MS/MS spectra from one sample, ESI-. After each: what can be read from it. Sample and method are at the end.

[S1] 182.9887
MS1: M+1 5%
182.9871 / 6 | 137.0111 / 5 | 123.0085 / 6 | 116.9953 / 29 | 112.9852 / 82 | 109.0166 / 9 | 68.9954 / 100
Tentative composition C3HF6O2-. The call may need more than this one scan. Elutes at 407 s. CE 35.
Fragment ions: 182.9871 = C3HF6O2- precursor; 112.9852 = C2F3O2-; 68.9954 = CF3-

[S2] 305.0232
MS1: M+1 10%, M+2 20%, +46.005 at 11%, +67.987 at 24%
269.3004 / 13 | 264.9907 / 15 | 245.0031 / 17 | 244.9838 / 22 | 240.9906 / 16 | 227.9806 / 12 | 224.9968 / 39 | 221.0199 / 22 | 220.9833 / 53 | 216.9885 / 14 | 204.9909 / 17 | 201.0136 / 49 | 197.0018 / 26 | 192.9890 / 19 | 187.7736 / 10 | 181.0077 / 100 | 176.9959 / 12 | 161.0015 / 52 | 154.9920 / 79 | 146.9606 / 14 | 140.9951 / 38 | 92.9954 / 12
Probably not a sample metabolite as such: salt cluster ion, C8H12O8Na3-. A better scan would help confirm this. Elutes at 407 s. CE 35.

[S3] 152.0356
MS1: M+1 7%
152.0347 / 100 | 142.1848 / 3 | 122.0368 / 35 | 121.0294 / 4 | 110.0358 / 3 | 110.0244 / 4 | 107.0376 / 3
Ion C7H6NO3-, likely [M-H]- of C7H7NO3; structure open. Elutes at 408 s. CE 35.

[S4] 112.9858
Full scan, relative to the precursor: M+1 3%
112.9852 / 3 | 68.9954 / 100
Ion C2F3O2-, likely [M-H]- of C2HF3O2; structure open. Class: Carboxylic acids and derivatives. Elutes at 408 s. CE 35.
Fragment ions: 112.9852 = C2F3O2- precursor; 68.9954 = CF3-
Chance of each structure for C2HF3O2 [M-H]-: Trifluoroacetic acid, O=C(O)C(F)(F)F (0.52); something else (0.48)

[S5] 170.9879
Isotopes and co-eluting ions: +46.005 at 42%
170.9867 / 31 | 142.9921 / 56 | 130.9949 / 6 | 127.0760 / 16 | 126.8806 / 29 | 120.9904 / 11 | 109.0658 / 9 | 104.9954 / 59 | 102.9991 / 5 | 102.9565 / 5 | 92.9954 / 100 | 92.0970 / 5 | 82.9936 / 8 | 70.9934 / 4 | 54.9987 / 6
Tentative composition C5F5O-. Elutes at 408 s. CE 35.
Fragment ions: 170.9867 = C5F5O- precursor; 142.9921 = C4F5-; 120.9904 = C4F3O-; 104.9954 = C4F3-; 92.9954 = C3F3-; 82.9936 = C4FO-; 70.9934 = C3FO-; 54.9987 = C3F-
Chance of each structure for C5HF5O [M-H]-: 3,4,4,5,5-pentafluorocyclopent-2-en-1-one, O=C1C=C(F)C(F)(F)C1(F)F (0.07); 2,3,4,5,6-pentafluoro-2H-pyran, FC1=C(F)C(F)=C(F)C(F)O1 (0.04); O=C1C(F)=CC(F)(F)C1(F)F (in silico) (0.04); something else (0.85)

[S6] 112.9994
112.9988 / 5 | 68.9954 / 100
The ion is C3HN2O3-. Some main peaks are unassigned, so the spectrum may be mixed. The spectrum may be mixed. Elutes at 409 s. CE 35.

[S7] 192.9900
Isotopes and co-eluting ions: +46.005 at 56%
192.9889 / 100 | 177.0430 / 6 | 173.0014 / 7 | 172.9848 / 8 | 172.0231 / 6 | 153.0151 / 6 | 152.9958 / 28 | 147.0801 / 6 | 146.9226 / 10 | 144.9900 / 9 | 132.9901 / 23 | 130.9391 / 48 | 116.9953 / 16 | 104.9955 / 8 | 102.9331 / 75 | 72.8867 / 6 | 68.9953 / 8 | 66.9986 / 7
Reads as inorganic or metal-containing ion. A better scan would help confirm this. Elutes at 409 s. CE 35.

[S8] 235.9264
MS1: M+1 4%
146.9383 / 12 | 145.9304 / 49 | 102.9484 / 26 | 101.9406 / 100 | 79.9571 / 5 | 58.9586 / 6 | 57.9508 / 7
Reads as inorganic or metal-containing ion. Elutes at 409 s. CE 35.

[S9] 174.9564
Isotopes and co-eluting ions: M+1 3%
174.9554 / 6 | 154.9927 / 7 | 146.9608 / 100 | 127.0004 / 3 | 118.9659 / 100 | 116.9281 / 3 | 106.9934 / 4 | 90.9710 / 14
Probably not a sample metabolite as such: calcium adduct ion, CaC3H3O6-. Elutes at 410 s. CE 35.

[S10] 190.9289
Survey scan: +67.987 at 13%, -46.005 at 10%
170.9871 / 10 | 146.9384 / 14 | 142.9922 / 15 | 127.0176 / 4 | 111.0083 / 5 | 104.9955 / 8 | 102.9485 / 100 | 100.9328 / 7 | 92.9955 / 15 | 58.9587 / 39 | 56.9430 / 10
Reads as inorganic or metal-containing ion. Elutes at 410 s. CE 35.

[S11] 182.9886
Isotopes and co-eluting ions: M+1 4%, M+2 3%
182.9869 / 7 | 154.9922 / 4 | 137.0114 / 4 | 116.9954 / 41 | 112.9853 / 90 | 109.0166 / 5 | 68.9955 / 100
Tentative composition C3HF6O2-. The call may need more than this one scan. Elutes at 410 s. CE 35.
Fragment ions: 182.9869 = C3HF6O2- precursor; 112.9853 = C2F3O2-; 68.9955 = CF3-

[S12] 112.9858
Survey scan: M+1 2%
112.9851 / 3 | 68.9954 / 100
Likely Trifluoroacetic acid, O=C(O)C(F)(F)F (C2HF3O2, [M-H]-). Class: Carboxylic acids and derivatives. A better scan would help confirm this. Elutes at 411 s. CE 35.
Fragment ions: 112.9851 = C2F3O2- precursor; 68.9954 = CF3-
Chance of each structure for C2HF3O2 [M-H]-: Trifluoroacetic acid, O=C(O)C(F)(F)F (0.77); something else (0.23)

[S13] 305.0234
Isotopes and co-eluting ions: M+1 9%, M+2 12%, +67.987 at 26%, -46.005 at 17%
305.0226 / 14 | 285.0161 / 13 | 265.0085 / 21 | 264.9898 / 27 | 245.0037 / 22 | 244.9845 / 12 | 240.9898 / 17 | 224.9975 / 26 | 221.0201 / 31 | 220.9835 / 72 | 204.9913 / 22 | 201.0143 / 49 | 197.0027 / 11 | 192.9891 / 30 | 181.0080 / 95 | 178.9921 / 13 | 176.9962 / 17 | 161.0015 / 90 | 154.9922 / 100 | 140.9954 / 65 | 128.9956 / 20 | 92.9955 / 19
Probably not a sample metabolite as such: salt cluster ion, C8H12O8Na3-. A better scan would help confirm this. Elutes at 411 s. CE 35.

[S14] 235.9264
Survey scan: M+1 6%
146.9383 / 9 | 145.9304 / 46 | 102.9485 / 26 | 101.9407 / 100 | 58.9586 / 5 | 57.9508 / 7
Reads as inorganic or metal-containing ion. Elutes at 412 s. CE 35.

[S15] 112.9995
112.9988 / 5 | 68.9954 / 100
The ion is C3HN2O3-. Some main peaks are unassigned, so the spectrum may be mixed. The spectrum may be mixed. Elutes at 412 s. CE 35.

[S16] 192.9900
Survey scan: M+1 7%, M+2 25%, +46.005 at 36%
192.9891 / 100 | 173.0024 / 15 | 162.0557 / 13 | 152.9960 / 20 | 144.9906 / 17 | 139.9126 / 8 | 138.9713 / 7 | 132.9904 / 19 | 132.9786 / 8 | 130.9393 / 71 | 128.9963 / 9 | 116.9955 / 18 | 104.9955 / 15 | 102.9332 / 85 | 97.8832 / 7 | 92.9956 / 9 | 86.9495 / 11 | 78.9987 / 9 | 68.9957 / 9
Reads as inorganic or metal-containing ion. A better scan would help confirm this. Elutes at 412 s. CE 35.

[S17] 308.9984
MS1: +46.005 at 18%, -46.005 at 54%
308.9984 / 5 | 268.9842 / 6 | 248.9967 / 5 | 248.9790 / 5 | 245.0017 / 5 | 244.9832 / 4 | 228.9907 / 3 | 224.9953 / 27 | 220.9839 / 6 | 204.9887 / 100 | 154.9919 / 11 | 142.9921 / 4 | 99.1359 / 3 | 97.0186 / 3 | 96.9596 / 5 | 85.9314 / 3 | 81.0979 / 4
Tentative composition C7H5F7NaO4-. Another ion of the same compound would help confirm this. Elutes at 412 s. CE 35.
Fragment ions: 308.9984 = C7H5F7NaO4- precursor; 248.9967 = C5H4F6NaO3-; 248.9790 = C7F7O2-; 245.0017 = C6H4F6NaO2-; 224.9953 = C6H3F5NaO2-; 142.9921 = C4H2F2NaO2-

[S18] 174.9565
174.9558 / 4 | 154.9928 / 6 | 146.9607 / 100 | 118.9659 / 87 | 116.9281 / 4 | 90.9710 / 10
Probably not a sample metabolite as such: calcium adduct ion, CaC3H3O6-. Elutes at 413 s. CE 35.

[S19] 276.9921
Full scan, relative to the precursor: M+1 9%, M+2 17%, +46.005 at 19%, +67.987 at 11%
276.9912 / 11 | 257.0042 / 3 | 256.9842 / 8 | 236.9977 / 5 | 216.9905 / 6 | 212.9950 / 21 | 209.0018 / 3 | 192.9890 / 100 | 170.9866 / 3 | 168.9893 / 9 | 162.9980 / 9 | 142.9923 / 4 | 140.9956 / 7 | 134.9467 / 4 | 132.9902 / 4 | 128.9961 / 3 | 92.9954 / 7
Tentative composition C6H4F6NaO4-. Another ion of the same compound would help confirm this. Elutes at 413 s. CE 35.
Fragment ions: 276.9912 = C6H4F6NaO4- precursor; 256.9842 = C6H3F5NaO4-; 236.9977 = C6H3F6O3-; 216.9905 = C4H3F5NaO3-; 212.9950 = C5H3F5NaO2-; 192.9890 = C5H2F4NaO2-; 168.9893 = C3H2F4NaO2-; 140.9956 = C4H3FNaO3-

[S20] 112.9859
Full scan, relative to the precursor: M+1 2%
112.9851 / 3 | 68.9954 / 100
Ion C2F3O2-, likely [M-H]- of C2HF3O2; structure open. A better scan would help confirm this. Elutes at 414 s. CE 35.
Fragment ions: 112.9851 = C2F3O2- precursor; 68.9954 = CF3-
Chance of each structure for C2HF3O2 [M-H]-: Trifluoroacetic acid, O=C(O)C(F)(F)F (0.39); 2,2-difluoro-2-hydroxyacetyl fluoride, O=C(F)C(O)(F)F (0.08); difluoromethyl carbonofluoridate, O=C(F)OC(F)F (0.04); something else (0.49)

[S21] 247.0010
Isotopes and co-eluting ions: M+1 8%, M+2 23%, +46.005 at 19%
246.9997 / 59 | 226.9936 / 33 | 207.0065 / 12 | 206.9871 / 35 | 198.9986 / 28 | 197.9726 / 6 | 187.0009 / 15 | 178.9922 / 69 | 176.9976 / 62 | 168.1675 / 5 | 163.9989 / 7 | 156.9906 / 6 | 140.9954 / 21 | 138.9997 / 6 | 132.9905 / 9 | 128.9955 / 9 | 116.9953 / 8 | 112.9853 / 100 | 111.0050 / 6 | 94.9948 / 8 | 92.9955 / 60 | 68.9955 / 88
Ion C8H2F7O-, likely [M-H]- of C8H3F7O; structure open. A better scan would help confirm this. Elutes at 414 s. CE 35.
Fragment ions: 246.9997 = C8H2F7O- precursor; 226.9936 = C8HF6O-; 132.9905 = C5F3O-; 116.9953 = C5F3-; 92.9955 = C3F3-; 68.9955 = CF3-
Chance of each structure for C8H3F7O [M-H]-: 4-fluoro-3,5-bis(trifluoromethyl)phenol, Oc1cc(C(F)(F)F)c(F)c(C(F)(F)F)c1 (0.08); 2-fluoro-3,5-bis(trifluoromethyl)phenol, Oc1cc(C(F)(F)F)cc(C(F)(F)F)c1F (0.06); 3-fluoro-4,5-bis(trifluoromethyl)phenol, Oc1cc(F)c(C(F)(F)F)c(C(F)(F)F)c1 (0.06); 2-fluoro-3,4-bis(trifluoromethyl)phenol, Oc1ccc(C(F)(F)F)c(C(F)(F)F)c1F (0.04); 3-fluoro-2,5-bis(trifluoromethyl)phenol, Oc1cc(C(F)(F)F)cc(F)c1C(F)(F)F (0.04); something else (0.72)

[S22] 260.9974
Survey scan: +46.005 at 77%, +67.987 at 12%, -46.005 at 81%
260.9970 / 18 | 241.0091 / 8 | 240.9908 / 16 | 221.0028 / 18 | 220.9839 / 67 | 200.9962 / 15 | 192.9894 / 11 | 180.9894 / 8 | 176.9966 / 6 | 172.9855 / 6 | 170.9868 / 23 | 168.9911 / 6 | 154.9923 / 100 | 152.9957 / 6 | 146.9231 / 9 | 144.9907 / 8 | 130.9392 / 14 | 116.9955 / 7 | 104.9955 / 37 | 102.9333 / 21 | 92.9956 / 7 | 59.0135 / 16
Neutral losses: HF to 240.9908. Elutes at 415 s. CE 35.

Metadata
Sample origin: Homo sapiens
Mass spectrometer: Thermo Orbitrap Fusion Lumos Tribrid
Study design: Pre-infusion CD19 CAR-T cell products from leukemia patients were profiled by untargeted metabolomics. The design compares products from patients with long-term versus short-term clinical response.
This injection: material: pre-infusion CD19 CAR-T cells; method: reversed-phase negative mode; clinical group: leukemia; sample source: CAR-T cells; outcome: Long term responders
Dataset: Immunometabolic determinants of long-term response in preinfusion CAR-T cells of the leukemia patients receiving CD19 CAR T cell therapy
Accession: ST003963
